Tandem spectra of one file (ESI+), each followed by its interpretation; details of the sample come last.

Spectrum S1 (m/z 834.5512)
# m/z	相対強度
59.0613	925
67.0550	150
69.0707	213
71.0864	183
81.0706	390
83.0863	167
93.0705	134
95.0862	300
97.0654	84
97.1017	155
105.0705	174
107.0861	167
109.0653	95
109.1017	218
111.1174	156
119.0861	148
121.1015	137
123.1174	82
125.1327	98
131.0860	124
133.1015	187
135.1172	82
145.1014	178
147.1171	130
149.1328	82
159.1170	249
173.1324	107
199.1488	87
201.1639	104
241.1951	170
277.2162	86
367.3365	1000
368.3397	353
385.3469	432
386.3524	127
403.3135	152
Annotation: By mass alone: 159.1170 C12H15+, 149.1328 C11H17+, 147.1171 C11H15+, 145.1014 C11H13+, 135.1172 C10H15+, 133.1015 C10H13+, 131.0860 C10H11+, 125.1327 C9H17+, 123.1174 C9H15+, 121.1015 C9H13+, 119.0861 C9H11+, 111.1174 C8H15+, 109.1017 C8H13+, 107.0861 C8H11+, 105.0705 C8H9+, 97.1017 C7H13+, 95.0862 C7H11+, 93.0705 C7H9+, 83.0863 C6H11+, 81.0706 C6H9+, 71.0864 C5H11+, 69.0707 C5H9+, 67.0550 C5H7+, 59.0613 C2H7N2+. It comes off at 916 s.

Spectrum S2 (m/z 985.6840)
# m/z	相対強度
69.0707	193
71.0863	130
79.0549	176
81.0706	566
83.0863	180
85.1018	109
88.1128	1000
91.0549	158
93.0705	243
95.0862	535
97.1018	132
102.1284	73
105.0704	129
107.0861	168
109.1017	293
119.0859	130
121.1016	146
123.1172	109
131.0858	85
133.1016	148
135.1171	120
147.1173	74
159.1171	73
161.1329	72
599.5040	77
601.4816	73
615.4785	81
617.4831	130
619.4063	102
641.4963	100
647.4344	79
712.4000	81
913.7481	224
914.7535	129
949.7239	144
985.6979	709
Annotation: By mass alone: 161.1329 C12H17+, 159.1171 C12H15+, 147.1173 C11H15+, 135.1171 C10H15+, 133.1016 C10H13+, 131.0858 C10H11+, 123.1172 C9H15+, 121.1016 C9H13+, 119.0859 C9H11+, 109.1017 C8H13+, 107.0861 C8H11+, 105.0704 C8H9+, 102.1284 C6H16N+, 97.1018 C7H13+, 95.0862 C7H11+, 93.0705 C7H9+, 91.0549 C7H7+, 88.1128 C5H14N+, 85.1018 C6H13+, 83.0863 C6H11+, 81.0706 C6H9+, 79.0549 C6H7+, 71.0863 C5H11+, 69.0707 C5H9+. Commonly read as 91.0549 (benzyl or tropylium), though other structures fit. It comes off at 916 s.

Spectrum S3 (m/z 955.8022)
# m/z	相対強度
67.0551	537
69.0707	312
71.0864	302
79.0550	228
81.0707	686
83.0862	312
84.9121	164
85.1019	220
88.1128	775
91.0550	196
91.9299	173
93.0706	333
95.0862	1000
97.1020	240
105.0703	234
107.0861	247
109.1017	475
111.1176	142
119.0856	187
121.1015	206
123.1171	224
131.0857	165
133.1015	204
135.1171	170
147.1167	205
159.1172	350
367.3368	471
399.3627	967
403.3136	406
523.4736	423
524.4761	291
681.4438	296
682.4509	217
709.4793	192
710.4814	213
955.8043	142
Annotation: By mass alone: 159.1172 C12H15+, 135.1171 C10H15+, 133.1015 C10H13+, 131.0857 C10H11+, 123.1171 C9H15+, 121.1015 C9H13+, 119.0856 C9H11+, 111.1176 C8H15+, 109.1017 C8H13+, 107.0861 C8H11+, 105.0703 C8H9+, 97.1020 C7H13+, 95.0862 C7H11+, 93.0706 C7H9+, 91.0550 C7H7+, 88.1128 C5H14N+, 85.1019 C6H13+, 83.0862 C6H11+, 81.0707 C6H9+, 79.0550 C6H7+, 71.0864 C5H11+, 69.0707 C5H9+, 67.0551 C5H7+. Commonly read as 91.0550 (benzyl or tropylium), though other structures fit. It comes off at 917 s.

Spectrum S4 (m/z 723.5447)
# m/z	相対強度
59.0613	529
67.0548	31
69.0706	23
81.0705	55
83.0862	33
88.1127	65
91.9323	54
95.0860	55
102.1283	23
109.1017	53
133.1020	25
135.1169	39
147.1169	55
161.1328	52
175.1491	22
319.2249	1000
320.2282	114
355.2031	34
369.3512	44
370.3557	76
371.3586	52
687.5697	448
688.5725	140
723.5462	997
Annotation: Precursor loses HCl to 687.5697. By mass alone: 161.1328 C12H17+, 147.1169 C11H15+, 109.1017 C8H13+, 95.0860 C7H11+, 88.1127 C5H14N+, 81.0705 C6H9+, 59.0613 C2H7N2+. It comes off at 917 s.

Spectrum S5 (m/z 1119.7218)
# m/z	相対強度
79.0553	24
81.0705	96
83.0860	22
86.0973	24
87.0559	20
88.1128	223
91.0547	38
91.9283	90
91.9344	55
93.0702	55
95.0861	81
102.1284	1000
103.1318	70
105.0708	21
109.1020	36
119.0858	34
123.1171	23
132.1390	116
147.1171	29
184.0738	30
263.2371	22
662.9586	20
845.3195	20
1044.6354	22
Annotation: By mass alone: 132.1390 C7H18NO+, 102.1284 C6H16N+, 95.0861 C7H11+, 93.0702 C7H9+, 88.1128 C5H14N+, 81.0705 C6H9+. It comes off at 917 s.

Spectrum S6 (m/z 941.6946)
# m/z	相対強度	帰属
67.0551	493	C5H7+
69.0707	201	C5H9+
71.0863	162	C5H11+
79.0550	282	C6H7+
81.0706	650	C6H9+
83.0863	214	C6H11+
85.1019	109	C6H13+
88.1128	177
91.0549	186	C7H7+
93.0705	407	C7H9+
95.0862	543	C7H11+
97.1019	110	C7H13+
105.0705	172	C8H9+
107.0861	220	C8H11+
109.1018	261	C8H13+
119.0860	120	C9H11+
121.1016	210	C9H13+
123.1172	118	C9H15+
131.0858	122	C10H11+
133.1015	164	C10H13+
135.1172	136	C10H15+
147.1171	100	C11H15+
149.1327	122	C11H17+
159.1173	79	C12H15+
163.1486	89	C12H19+
184.0739	139
261.2218	172	C18H29O+
573.4863	156
574.4930	95	C39H67K+•
575.5025	179	C37H67O4+
576.5078	82
597.4872	98
853.7226	114	C57H98KO2+ (C2O4 lost)
905.7217	496
906.7264	222
941.6970	1000	C59H98KO6+ precursor
Annotation: Best ion formula, uncertain: C59H98KO6+. It comes off at 917 s.

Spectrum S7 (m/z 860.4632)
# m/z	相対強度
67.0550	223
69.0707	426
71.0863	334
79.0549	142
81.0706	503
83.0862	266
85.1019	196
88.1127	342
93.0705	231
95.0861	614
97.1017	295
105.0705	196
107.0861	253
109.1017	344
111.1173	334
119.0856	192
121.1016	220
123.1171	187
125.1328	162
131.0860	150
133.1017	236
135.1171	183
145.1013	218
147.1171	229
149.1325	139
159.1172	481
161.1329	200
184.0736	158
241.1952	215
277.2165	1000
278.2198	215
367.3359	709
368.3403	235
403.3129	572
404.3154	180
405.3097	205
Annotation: By mass alone: 161.1329 C12H17+, 159.1172 C12H15+, 149.1325 C11H17+, 147.1171 C11H15+, 145.1013 C11H13+, 135.1171 C10H15+, 133.1017 C10H13+, 131.0860 C10H11+, 125.1328 C9H17+, 123.1171 C9H15+, 121.1016 C9H13+, 119.0856 C9H11+, 111.1173 C8H15+, 109.1017 C8H13+, 107.0861 C8H11+, 105.0705 C8H9+, 97.1017 C7H13+, 95.0861 C7H11+, 93.0705 C7H9+, 88.1127 C5H14N+, 85.1019 C6H13+, 83.0862 C6H11+, 81.0706 C6H9+, 79.0549 C6H7+, 71.0863 C5H11+, 69.0707 C5H9+, 67.0550 C5H7+. It comes off at 916 s.

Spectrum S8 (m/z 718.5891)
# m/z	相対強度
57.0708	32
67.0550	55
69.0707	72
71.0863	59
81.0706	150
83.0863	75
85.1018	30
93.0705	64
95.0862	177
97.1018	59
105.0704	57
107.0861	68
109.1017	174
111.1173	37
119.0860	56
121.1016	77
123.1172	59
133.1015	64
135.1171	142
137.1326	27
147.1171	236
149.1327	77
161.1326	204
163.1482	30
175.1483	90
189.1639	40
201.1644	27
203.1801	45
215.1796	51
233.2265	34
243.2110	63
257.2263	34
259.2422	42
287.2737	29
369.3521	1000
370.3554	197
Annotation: By mass alone: 161.1326 C12H17+, 149.1327 C11H17+, 147.1171 C11H15+, 135.1171 C10H15+, 133.1015 C10H13+, 123.1172 C9H15+, 121.1016 C9H13+, 119.0860 C9H11+, 109.1017 C8H13+, 107.0861 C8H11+, 105.0704 C8H9+, 97.1018 C7H13+, 95.0862 C7H11+, 93.0705 C7H9+, 83.0863 C6H11+, 81.0706 C6H9+, 71.0863 C5H11+, 69.0707 C5H9+, 67.0550 C5H7+. It comes off at 916 s.

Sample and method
Organism or sample type: Homo sapiens
Mass spectrometer: Q-Exactive
Preparation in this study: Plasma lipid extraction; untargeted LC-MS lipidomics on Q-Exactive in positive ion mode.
Material: plasma
Method: positive mode LC-MS, Q-Exactive
Clinical group: early-stage lung cancer
Title: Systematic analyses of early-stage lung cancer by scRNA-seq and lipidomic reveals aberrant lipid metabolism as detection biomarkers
